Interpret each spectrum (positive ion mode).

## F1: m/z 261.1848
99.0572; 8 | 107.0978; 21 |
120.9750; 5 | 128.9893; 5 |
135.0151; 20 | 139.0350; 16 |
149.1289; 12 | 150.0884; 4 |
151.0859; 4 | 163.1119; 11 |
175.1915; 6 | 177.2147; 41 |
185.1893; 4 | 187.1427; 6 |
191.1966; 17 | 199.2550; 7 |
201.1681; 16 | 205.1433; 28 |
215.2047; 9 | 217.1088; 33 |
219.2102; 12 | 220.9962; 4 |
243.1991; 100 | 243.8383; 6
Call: Composition C17H25O2+; not identified further. A better scan would help confirm this. Some main peaks are unassigned, so the spectrum may be mixed. Retention 974 s.

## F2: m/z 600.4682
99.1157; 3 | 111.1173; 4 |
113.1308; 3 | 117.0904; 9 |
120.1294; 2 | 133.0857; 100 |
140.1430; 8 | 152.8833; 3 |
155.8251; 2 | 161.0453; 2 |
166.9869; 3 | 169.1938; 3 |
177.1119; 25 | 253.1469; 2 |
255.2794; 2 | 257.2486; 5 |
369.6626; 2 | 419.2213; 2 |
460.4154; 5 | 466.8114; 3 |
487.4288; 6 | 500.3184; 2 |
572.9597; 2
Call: Main product ions: 177.1119 C8H17O4+, 133.0857 C6H13O3+, 117.0904 C6H13O2+. [M+NH4]+ of C30H62O10; probably Polidocanol, CCCCCCCCCCCCOCCOCCOCCOCCOCCOCCOCCOCCOCCO or a near isomer. Class: Organooxygen compounds. Retention 994 s.
Possible structures for C30H62O10 [M+NH4]+ (probability): Polidocanol, CCCCCCCCCCCCOCCOCCOCCOCCOCCOCCOCCOCCOCCO 88%; something else 12%

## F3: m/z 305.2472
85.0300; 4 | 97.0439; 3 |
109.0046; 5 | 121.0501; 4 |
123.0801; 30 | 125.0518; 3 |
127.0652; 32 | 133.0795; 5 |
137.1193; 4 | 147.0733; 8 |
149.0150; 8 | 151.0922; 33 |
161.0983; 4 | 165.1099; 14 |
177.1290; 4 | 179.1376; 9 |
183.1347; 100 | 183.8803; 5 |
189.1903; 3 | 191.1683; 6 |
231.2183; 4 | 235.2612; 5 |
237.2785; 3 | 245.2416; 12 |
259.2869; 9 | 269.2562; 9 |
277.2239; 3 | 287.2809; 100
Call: Tentative composition C20H33O2+. Some main peaks are unassigned, so the spectrum may be mixed. Retention 940 s.

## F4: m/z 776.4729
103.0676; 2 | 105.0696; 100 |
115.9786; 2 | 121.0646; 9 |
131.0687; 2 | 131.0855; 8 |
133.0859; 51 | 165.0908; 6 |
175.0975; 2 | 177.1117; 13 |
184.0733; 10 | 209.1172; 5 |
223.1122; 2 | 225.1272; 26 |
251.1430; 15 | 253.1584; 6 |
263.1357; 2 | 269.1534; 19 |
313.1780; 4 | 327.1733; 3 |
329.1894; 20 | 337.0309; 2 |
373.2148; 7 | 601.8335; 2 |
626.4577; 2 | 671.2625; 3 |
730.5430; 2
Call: Low-mass fragments fit 133.0859 C6H13O3+, 121.0646 C8H9O+, 105.0696 C8H9+. Commonly read as 133.0859 (polyethylene glycol unit), though other structures fit. Retention 1035 s.

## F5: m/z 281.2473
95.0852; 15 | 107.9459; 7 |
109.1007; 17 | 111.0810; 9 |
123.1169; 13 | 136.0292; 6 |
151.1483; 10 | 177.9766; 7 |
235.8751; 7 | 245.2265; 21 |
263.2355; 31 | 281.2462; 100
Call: Mass differences fit 2 H2O to 245.2265. Fragment formulas: 245.2265 C18H29+, 151.1483 C11H19+, 123.1169 C9H15+, 111.0810 C7H11O+, 109.1007 C8H13+, 95.0852 C7H11+. Composition C18H33O2+; not identified further. Retention 1030 s.

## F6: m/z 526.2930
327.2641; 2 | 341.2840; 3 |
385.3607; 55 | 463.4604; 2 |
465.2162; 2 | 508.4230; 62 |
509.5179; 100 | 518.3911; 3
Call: Tentative composition C30H36N7O2+. A better scan would help confirm this. Some main peaks are unassigned, so the spectrum may be mixed. Retention 975 s.

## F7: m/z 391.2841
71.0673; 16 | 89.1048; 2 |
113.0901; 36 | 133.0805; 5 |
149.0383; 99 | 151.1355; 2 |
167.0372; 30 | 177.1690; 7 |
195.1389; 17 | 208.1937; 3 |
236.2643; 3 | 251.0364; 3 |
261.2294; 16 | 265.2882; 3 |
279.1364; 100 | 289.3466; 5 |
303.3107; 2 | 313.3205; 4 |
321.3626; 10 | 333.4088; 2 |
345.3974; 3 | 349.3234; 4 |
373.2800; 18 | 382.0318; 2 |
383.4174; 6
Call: Tentative composition C24H39O4+. Some main peaks are unassigned, so the spectrum may be mixed. Retention 971 s.

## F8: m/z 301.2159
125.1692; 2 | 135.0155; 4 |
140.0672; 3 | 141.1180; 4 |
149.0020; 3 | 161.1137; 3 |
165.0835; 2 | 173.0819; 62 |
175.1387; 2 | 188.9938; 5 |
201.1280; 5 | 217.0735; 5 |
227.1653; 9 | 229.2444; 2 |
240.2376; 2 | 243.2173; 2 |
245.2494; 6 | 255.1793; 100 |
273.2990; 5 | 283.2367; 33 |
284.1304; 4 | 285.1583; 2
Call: Composition C20H29O2+; not identified further. A better scan would help confirm this. Some main peaks are unassigned, so the spectrum may be mixed. Retention 966 s.

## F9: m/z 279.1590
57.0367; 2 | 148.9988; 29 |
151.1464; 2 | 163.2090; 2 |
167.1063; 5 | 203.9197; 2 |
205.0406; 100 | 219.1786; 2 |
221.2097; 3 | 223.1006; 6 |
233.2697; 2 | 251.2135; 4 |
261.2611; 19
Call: Composition C16H23O4+; not identified further. A better scan would help confirm this. Some main peaks are unassigned, so the spectrum may be mixed. Retention 1009 s.

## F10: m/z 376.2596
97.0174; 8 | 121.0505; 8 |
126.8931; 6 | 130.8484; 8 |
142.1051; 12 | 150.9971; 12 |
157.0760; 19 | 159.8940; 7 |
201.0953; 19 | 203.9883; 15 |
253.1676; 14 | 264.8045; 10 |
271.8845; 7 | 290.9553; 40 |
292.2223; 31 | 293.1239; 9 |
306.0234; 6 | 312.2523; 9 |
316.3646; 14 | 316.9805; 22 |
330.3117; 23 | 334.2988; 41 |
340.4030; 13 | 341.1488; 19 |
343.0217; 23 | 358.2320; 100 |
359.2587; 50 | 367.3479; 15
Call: Low-mass fragments fit 157.0760 C10H9N2+, 121.0505 C5H5N4+. Retention 1039 s.

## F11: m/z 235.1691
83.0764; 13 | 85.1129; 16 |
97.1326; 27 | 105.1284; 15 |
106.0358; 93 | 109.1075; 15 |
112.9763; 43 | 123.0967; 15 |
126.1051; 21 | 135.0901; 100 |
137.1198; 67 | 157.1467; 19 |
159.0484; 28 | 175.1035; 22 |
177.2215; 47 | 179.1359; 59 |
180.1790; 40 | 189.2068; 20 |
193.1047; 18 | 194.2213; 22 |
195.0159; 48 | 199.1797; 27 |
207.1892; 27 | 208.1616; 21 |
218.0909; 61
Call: Tentative composition C15H23O2+. Some main peaks are unassigned, so the spectrum may be mixed. Retention 983 s.

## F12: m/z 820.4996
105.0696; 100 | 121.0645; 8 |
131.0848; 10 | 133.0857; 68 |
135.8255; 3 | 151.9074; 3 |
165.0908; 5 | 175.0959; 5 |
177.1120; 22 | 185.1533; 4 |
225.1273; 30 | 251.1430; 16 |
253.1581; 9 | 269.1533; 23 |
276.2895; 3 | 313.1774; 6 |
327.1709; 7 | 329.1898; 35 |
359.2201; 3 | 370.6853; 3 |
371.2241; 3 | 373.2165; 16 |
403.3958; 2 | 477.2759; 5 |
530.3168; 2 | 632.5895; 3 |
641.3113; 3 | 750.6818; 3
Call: Low-mass fragments fit 133.0857 C6H13O3+, 131.0848 C10H11+, 105.0696 C8H9+. Commonly read as 133.0857 (polyethylene glycol unit), though other structures fit. Retention 1018 s.

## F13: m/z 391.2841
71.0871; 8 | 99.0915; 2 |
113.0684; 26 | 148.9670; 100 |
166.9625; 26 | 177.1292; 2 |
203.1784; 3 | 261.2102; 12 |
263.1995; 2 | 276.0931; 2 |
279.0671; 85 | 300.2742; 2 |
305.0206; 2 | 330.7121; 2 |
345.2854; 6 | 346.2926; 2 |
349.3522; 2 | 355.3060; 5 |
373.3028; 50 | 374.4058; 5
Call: Tentative composition C24H39O4+. Some main peaks are unassigned, so the spectrum may be mixed. Retention 1034 s.

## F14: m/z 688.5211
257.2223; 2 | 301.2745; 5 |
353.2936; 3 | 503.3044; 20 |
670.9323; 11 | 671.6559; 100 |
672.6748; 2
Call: Composition C34H74NO12+; not identified further. A better scan would help confirm this. Some main peaks are unassigned, so the spectrum may be mixed. Retention 982 s.

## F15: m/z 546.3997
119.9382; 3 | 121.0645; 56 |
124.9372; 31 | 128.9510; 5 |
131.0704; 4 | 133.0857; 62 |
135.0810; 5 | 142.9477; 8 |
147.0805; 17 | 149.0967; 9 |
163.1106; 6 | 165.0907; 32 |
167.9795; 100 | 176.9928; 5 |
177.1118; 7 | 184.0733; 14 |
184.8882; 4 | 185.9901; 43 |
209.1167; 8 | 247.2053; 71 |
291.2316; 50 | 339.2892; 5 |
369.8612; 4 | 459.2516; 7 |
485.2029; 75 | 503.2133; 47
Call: Assigned ions: 291.2316 C19H31O2+, 247.2053 C17H27O+, 165.0907 C10H13O2+, 149.0967 C10H13O+, 147.0805 C10H11O+, 121.0645 C8H9O+. Ion C29H56NO8+, likely [M+NH4]+ of C29H52O8; structure open. Retention 947 s.
Possible structures for C29H52O8 [M+NH4]+ (probability): CCCCCCCCCc1ccc(OCCOCCOCCOCCOCCOCCOCCO)cc1 44%; CCCCCCCCCc1ccccc1OCCOCCOCCOCCOCCOCCOCCO 7%; something else 49%

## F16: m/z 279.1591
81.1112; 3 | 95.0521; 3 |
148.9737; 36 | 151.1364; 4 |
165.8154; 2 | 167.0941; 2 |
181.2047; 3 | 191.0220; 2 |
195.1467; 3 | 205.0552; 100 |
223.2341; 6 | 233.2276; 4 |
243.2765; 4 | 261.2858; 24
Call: Composition C16H23O4+; not identified further. A better scan would help confirm this. Some main peaks are unassigned, so the spectrum may be mixed. Retention 943 s.

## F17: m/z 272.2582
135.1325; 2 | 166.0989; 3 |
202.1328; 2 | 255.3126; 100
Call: Composition C16H34NO2+; not identified further. Some main peaks are unassigned, so the spectrum may be mixed. Retention 1027 s.

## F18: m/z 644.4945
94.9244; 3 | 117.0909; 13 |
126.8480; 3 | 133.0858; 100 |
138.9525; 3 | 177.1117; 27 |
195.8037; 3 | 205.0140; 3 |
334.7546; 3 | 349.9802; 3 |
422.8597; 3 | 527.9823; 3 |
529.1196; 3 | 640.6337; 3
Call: Peaks explained: 177.1117 C8H17O4+, 133.0858 C6H13O3+, 117.0909 C6H13O2+. Tentatively CCCCCCCCCCCCOCCOCCOCCOCCOCCOCCOCCOCCOCCOCCO or a related isomer (C32H66O11, [M+NH4]+). Class: Organooxygen compounds. Retention 979 s.
Possible structures for C32H66O11 [M+NH4]+ (probability): CCCCCCCCCCCCOCCOCCOCCOCCOCCOCCOCCOCCOCCOCCO 39%; something else 61%

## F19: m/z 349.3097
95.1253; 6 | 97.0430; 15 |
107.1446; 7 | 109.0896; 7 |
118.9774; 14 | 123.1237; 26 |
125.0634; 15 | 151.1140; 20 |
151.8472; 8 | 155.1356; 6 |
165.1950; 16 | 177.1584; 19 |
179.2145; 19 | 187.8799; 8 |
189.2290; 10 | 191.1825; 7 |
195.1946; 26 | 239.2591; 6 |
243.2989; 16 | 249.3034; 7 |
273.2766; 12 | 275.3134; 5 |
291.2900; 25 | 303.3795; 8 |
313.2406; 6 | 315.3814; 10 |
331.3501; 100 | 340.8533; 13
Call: Composition C23H41O2+; not identified further. A better scan would help confirm this. Some main peaks are unassigned, so the spectrum may be mixed. Retention 1038 s.

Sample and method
Organism: Homo sapiens
Acquired on: LTQ Orbitrap Velos
Preparation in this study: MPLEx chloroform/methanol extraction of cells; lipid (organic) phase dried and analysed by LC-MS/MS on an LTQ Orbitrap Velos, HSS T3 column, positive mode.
Time: 24 h
Treatment: mock infection (no virus)
Material: primary lung fibroblasts
Method: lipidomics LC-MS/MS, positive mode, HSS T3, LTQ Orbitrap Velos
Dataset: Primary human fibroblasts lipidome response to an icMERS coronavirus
